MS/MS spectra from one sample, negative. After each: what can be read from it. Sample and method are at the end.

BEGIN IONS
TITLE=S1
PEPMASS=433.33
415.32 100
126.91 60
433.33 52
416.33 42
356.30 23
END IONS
The ion is C27H45O4-. A better scan would help confirm this. Confidence 0.95. Eluted at 8.6 min.

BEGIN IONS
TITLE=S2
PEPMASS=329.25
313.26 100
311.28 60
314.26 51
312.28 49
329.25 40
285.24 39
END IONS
Best ion formula, uncertain: C22H33O2-. A better scan would help confirm this. The spectrum may be mixed. Eluted at 8.6 min.

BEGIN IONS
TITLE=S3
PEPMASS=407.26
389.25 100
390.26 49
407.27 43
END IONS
Best ion formula, uncertain: C20H39O8-. A better scan would help confirm this. Confidence 0.79. Eluted at 8.6 min.

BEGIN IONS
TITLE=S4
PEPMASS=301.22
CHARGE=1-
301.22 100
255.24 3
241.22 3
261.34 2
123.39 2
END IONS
The ion is C20H29O2-. A better scan would help confirm this. Eluted at 8.6 min.

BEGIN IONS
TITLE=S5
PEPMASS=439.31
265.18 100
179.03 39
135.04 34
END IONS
Best ion formula, uncertain: C25H43O6-. A better scan would help confirm this. Eluted at 8.7 min.

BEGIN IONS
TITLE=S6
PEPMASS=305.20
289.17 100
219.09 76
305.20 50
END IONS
Best ion formula, uncertain: C15H29O6-. A better scan would help confirm this. Eluted at 8.7 min.

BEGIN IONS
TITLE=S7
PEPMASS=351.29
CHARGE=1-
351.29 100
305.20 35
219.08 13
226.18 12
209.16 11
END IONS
Best ion formula, uncertain: C22H39O3-. A better scan would help confirm this. Eluted at 8.7 min.

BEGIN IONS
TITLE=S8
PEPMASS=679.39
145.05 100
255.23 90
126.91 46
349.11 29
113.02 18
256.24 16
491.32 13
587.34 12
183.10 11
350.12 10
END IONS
Best ion formula, uncertain: C33H59O14-. A better scan would help confirm this. Confidence 0.82. Eluted at 8.7 min.
Chance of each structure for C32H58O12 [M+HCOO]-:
  Ustilipid D1, CCCCCCCCCCCCCCCC(=O)OC1C(OC(C)=O)C(CO)OC(OCC(O)C(O)CO)C1OC(=O)C(C)C: 0.13
  Ustilipid D2, CCCCCCCCCCCCCCCC(=O)OC1C(O)C(COC(C)=O)OC(OCC(O)C(O)CO)C1OC(=O)C(C)C: 0.04
  something else: 0.83

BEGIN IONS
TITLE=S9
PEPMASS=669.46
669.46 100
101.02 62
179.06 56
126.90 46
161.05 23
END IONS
Best ion formula, uncertain: C37H65O10-. A better scan would help confirm this. Confidence 0.70. Eluted at 8.8 min.

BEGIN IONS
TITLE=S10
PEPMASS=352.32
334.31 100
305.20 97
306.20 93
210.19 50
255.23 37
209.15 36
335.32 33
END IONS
The ion is C22H42NO2-. A better scan would help confirm this. Eluted at 8.8 min.

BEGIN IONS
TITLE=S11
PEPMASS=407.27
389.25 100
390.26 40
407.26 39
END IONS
Best ion formula, uncertain: C20H39O8-. A better scan would help confirm this. Confidence 0.82. Eluted at 8.8 min.

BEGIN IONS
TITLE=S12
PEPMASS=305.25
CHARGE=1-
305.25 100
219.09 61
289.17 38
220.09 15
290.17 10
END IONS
Best ion formula, uncertain: C20H33O2-. A better scan would help confirm this. The spectrum may be mixed. Eluted at 8.8 min.

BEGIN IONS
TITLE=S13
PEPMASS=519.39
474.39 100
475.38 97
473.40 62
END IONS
The ion is C28H55O8-. A better scan would help confirm this. Eluted at 8.8 min.

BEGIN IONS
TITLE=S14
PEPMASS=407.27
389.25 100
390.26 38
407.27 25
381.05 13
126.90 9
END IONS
Best ion formula, uncertain: C20H39O8-. A better scan would help confirm this. Confidence 0.79. Eluted at 8.8 min.

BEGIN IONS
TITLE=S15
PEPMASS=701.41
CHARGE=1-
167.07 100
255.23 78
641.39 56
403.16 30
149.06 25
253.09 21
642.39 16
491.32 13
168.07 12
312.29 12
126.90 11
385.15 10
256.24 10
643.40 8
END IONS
C36H61O13-; most likely C34H58O11 as [M+CH3COO]-. No structure assigned. A better scan would help confirm this. Confidence 0.84. Eluted at 8.9 min.

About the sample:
Organism: Asparagopsis taxiformis
Instrument: Bruker timsTOF
Material: gametophyte thalli
Time: Summer
Sampling year: 2023
Sample metadata: chromatography: Reversed phase; Phenomenex Kinetex C18 (50 x 2.1mm,1.7um)
Study: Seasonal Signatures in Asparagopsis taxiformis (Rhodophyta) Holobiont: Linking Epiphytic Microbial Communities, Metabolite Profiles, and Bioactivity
